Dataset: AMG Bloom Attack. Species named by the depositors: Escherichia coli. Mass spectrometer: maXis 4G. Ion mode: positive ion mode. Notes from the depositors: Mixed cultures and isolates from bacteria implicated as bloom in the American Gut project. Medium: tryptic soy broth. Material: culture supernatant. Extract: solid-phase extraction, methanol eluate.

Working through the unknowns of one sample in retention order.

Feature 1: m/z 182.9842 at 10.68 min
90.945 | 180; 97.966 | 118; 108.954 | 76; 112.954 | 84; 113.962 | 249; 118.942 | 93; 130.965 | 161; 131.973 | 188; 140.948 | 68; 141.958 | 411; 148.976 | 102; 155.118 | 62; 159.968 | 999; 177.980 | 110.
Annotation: Reads as inorganic or metal-containing ion. Estimated probability 0.80.

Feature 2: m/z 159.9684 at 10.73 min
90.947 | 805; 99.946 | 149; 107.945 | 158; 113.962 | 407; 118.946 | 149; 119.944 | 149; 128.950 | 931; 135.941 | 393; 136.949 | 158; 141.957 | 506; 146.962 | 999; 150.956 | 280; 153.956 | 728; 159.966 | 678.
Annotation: Reads as inorganic or metal-containing ion. Estimated probability 0.80.

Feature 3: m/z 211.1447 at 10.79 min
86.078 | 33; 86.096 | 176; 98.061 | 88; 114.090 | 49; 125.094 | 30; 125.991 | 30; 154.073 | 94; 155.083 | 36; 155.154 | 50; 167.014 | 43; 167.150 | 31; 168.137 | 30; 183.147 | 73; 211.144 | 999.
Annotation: Tentatively Cyclo(proline-leucine), CC(C)CC1NC(=O)C2CCCN2C1=O or a related isomer (C11H18N2O2, [M+H]+). Estimated probability 0.57.
Candidates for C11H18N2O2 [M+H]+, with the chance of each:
  Cyclo(proline-leucine), CC(C)CC1NC(=O)C2CCCN2C1=O, p=0.57
  none of these, p=0.43
Peak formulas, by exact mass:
  m/z 86.096 C5H12N+
  m/z 98.061 C5H8NO+
  m/z 114.090 C6H12NO+ (C5H7NO lost)
  m/z 125.094 C8H13O+ (C3H6N2O lost)
  m/z 155.154 C9H19N2+ (C2O2 lost)
  m/z 168.137 C10H18NO+ (HNCO lost)
  m/z 183.147 C10H19N2O+ (CO lost)
  m/z 211.144 precursor

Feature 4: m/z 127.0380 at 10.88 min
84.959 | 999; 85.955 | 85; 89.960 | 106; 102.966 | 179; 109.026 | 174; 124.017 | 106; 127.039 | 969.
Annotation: Reads as inorganic or metal-containing ion. Estimated probability 0.80.

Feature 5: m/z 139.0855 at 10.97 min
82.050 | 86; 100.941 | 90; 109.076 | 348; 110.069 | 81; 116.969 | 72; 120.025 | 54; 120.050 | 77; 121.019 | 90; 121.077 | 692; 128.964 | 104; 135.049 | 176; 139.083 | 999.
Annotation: Ranked ion formulas (unconfirmed): C7H11N2O+ (34% of fragment height). Top candidate: [M+H]+ of C7H10N2O. If C7H11N2O+: main product ions: 121.077 C7H9N2+, 109.076 C6H9N2+. Mass differences fit CH2O to 109.076.

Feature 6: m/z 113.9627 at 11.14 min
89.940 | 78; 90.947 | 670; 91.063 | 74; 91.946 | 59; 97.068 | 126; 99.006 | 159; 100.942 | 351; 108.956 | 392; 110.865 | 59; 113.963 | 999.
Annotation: Reads as inorganic or metal-containing ion. Estimated probability 0.80.

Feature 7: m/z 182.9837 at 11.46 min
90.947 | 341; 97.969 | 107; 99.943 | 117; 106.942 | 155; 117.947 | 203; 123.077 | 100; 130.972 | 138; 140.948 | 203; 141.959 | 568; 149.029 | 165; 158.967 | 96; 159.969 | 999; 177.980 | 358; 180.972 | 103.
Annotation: Reads as inorganic or metal-containing ion. A better scan would help confirm this. Estimated probability 0.78.

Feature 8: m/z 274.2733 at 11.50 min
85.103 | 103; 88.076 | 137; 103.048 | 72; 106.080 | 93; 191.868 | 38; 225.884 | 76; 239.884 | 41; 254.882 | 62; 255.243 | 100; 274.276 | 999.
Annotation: Tentative composition C16H36NO2+.

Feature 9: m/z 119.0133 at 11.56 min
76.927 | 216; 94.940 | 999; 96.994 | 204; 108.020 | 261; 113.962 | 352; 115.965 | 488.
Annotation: Reads as inorganic or metal-containing ion. Estimated probability 0.80.

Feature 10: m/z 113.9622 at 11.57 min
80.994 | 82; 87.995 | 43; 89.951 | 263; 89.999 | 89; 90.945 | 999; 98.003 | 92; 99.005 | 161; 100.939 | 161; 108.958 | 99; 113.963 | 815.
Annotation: Reads as inorganic or metal-containing ion. Estimated probability 0.80.

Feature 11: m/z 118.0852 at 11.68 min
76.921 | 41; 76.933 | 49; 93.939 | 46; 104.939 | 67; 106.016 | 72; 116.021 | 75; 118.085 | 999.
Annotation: Tentative composition C5H12NO2+. A better scan would help confirm this.

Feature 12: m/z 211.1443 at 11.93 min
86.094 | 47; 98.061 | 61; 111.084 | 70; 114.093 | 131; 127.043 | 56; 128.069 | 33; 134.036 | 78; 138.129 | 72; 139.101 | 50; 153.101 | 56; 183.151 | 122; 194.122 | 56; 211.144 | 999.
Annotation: The ion is C11H19N2O2+.

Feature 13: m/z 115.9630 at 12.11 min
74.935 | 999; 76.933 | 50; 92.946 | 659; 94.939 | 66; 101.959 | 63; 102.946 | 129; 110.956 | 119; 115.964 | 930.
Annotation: Reads as inorganic or metal-containing ion. Estimated probability 0.80.

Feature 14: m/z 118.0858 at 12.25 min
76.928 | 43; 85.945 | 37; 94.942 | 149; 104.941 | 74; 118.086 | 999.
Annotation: The ion is C5H12NO2+. A better scan would help confirm this.

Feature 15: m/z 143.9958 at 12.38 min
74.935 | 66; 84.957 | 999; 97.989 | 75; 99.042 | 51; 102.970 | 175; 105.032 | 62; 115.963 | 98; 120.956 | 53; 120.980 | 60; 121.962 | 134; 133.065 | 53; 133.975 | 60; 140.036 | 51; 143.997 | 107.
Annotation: Reads as inorganic or metal-containing ion. Estimated probability 0.80.

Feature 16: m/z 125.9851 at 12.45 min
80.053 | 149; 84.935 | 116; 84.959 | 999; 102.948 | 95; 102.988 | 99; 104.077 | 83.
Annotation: Reads as inorganic or metal-containing ion. Estimated probability 0.80.

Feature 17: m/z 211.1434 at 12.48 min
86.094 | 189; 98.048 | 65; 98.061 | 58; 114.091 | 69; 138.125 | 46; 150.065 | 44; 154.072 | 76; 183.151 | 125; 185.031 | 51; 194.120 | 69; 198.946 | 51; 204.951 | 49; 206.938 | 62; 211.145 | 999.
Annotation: Tentative composition C11H19N2O2+.

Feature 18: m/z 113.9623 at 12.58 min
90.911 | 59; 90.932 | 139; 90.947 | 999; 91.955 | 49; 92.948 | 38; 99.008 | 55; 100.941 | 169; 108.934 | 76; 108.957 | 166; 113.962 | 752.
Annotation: Reads as inorganic or metal-containing ion. A better scan would help confirm this. Estimated probability 0.75.

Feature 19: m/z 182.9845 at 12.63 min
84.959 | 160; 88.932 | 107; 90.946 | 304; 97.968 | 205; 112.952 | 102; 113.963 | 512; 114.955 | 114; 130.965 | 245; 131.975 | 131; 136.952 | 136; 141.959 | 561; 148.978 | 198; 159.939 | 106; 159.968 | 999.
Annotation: Reads as inorganic or metal-containing ion. Estimated probability 0.80.

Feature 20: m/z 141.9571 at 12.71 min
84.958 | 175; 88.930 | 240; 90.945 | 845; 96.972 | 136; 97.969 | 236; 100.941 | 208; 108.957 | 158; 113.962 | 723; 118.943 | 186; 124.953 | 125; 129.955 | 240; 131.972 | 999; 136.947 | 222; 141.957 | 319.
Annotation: Reads as inorganic or metal-containing ion. Estimated probability 0.80.

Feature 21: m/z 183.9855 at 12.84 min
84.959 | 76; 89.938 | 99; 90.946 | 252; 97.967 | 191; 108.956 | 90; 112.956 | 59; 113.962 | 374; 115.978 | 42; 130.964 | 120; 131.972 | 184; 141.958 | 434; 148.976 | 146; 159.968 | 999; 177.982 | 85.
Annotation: Reads as inorganic or metal-containing ion. Estimated probability 0.80.

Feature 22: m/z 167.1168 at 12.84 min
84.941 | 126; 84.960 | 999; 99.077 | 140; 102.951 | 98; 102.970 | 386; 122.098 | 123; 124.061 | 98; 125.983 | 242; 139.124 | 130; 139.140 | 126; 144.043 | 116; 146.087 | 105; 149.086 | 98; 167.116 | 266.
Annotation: Tentative composition C9H15N2O+. A better scan would help confirm this. Some main peaks are unassigned, so the spectrum may be mixed.

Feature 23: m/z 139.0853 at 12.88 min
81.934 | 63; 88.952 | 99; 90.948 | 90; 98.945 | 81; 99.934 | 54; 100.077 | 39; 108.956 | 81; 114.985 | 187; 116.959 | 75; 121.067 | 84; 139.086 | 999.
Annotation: Tentative composition C7H11N2O+. A better scan would help confirm this.

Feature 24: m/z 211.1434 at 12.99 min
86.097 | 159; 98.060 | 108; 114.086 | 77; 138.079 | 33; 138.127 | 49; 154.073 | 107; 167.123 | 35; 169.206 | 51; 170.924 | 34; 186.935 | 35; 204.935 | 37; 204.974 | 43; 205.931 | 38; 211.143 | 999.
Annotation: Tentatively Cyclo(proline-leucine), CC(C)CC1NC(=O)C2CCCN2C1=O or a related isomer (C11H18N2O2, [M+H]+).
